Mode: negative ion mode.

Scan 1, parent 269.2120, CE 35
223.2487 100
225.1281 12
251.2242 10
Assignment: Tentative composition C16H29O3-. A better scan would help confirm this. Some main peaks are unassigned, so the spectrum may be mixed. Retention 94.5 min.

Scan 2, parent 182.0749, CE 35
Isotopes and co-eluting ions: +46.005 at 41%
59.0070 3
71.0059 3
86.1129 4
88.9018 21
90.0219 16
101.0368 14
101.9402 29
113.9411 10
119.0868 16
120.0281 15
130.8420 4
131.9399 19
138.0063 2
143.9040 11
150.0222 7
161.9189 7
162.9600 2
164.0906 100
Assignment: Tentative composition C6H13O6-. What was isolated is the M+1 isotope of that ion. Retention 90.6 min.

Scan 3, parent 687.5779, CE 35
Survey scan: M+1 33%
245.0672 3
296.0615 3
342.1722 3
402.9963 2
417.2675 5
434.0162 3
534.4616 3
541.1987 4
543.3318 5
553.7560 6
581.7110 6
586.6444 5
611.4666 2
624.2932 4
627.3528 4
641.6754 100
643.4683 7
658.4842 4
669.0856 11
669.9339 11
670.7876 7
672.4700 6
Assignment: Tentative composition C40H79O8-. Some main peaks are unassigned, so the spectrum may be mixed. Retention 98.2 min.

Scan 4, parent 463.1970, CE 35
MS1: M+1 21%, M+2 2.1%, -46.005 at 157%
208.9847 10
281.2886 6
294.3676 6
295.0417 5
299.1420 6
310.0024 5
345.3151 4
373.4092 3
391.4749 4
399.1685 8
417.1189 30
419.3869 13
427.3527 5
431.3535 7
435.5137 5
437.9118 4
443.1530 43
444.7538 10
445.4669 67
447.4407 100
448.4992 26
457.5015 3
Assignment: Tentative composition C24H31O9-. Another ion of the same compound would help confirm this. Some main peaks are unassigned, so the spectrum may be mixed. Retention 89.6 min.

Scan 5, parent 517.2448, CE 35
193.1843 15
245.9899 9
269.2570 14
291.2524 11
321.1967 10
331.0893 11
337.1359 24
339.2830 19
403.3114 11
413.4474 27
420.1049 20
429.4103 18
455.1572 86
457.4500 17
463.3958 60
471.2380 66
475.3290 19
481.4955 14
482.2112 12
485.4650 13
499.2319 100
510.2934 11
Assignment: Tentative composition C28H37O9-. Some main peaks are unassigned, so the spectrum may be mixed. The spectrum may be mixed. Retention 88.4 min.

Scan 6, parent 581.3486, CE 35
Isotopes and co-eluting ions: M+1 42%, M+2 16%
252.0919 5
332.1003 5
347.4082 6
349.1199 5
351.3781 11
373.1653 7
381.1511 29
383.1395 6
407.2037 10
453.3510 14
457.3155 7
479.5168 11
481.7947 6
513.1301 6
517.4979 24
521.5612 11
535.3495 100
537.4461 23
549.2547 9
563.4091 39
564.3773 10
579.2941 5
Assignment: Tentative composition C35H49O7-. Some main peaks are unassigned, so the spectrum may be mixed. Retention 96.4 min.

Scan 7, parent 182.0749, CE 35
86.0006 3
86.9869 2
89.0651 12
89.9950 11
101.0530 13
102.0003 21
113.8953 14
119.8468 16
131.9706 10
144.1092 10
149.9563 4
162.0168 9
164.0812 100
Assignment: Tentative composition C6H13O6-. What was isolated is the M+1 isotope of that ion. Retention 88.9 min.

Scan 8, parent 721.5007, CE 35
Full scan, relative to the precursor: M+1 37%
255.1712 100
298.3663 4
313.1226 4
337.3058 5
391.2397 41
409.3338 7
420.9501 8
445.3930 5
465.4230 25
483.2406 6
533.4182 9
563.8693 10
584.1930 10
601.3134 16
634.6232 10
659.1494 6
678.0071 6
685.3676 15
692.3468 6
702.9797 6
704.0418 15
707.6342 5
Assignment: Tentative composition C38H74O10P-. A better scan would help confirm this. Retention 90.7 min.

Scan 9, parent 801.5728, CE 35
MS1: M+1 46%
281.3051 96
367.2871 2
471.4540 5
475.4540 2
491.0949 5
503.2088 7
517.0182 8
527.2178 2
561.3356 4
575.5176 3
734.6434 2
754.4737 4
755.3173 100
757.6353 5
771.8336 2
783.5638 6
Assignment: Tentative composition C44H81O12-. Some main peaks are unassigned, so the spectrum may be mixed. Retention 95.2 min.

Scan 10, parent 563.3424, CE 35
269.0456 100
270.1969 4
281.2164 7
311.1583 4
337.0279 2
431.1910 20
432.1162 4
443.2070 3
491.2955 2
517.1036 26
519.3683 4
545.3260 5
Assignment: Candidate ion formulas, none certain: C26H52N4O5PS- (score 0.18, explains 58%). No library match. The spectrum may be mixed. Retention 93.3 min.

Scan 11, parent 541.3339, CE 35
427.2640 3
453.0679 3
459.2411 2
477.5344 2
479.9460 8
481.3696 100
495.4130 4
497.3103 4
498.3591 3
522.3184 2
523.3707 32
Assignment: Tentative composition C25H51NO9P-. What was isolated is the M+1 isotope of that ion. Retention 95.8 min.

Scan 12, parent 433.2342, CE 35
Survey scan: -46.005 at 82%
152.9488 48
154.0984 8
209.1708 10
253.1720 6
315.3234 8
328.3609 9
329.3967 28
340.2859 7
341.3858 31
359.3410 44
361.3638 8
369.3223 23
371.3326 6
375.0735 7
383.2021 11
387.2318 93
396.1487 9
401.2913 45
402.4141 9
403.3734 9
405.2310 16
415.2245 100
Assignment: Losses from the precursor: H2O to 415.2245. No formula scored well. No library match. Retention 89.0 min.

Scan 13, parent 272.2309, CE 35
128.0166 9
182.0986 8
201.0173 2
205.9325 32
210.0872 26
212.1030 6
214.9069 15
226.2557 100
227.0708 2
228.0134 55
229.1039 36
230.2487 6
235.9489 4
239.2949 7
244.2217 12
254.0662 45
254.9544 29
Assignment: Tentative composition C16H31O3-. What was isolated is the M+1 isotope of that ion. Retention 97.5 min.

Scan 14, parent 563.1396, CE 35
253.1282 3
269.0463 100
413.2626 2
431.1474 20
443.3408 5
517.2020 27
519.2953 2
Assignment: Ion C26H27O14-, likely [M-H]- of C26H28O14; structure open. (p = 0.71) The spectrum may be mixed. Retention 92.0 min.
Peak assignments: 269.0463: C15H9O5-
Structure candidates for C26H28O14 [M-H]-, most likely first: Apiin, O=c1cc(-c2ccc(O)cc2)oc2cc(OC3OC(CO)C(O)C(O)C3OC3OCC(O)(CO)C3O)cc(O)c12: 24%; O=c1cc(-c2ccc(OC3OC(CO)C(OC4OC(CO)C(O)C4O)C(O)C3O)cc2)oc2cc(O)cc(O)c12: 3%; not listed: 73%

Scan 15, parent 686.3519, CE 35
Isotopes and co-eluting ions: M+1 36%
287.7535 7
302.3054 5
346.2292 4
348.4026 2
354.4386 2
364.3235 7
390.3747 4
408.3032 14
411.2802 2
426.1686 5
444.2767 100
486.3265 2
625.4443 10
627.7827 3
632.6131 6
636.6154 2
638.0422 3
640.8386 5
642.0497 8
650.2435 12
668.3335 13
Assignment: Candidate ion formulas, none certain: C37H52NO11- (score 0.10, explains 46%). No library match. Retention 92.8 min.

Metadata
Listed for the study as a whole: Petroselinum crispum, blank sample
Mass spectrometer: LTQ-FT (Thermo Fisher Scientific)
Run details: tissue: root; organism: Petroselinum crispum; cultivar: Paramount
Project: LC-MS analysis of parsley
